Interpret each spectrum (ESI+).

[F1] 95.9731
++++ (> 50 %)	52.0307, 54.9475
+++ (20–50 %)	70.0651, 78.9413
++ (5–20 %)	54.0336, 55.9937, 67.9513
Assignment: Not annotated.

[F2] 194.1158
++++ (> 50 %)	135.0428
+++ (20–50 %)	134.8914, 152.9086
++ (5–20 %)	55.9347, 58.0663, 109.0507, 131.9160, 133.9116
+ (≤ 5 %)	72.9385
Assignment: Precursor loses C3H9N to 135.0428. Small ions: 58.0663 C3H8N+.

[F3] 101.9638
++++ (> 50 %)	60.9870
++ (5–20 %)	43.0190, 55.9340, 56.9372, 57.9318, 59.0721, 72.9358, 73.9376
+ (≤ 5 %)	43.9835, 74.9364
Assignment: Reads as inorganic or metal-containing ion.

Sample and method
Sample origin: Homo sapiens
Acquired on: 6545 Q-TOF LC/MS
Dataset: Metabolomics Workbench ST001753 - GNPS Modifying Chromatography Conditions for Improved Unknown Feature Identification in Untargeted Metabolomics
Keywords: GNPS
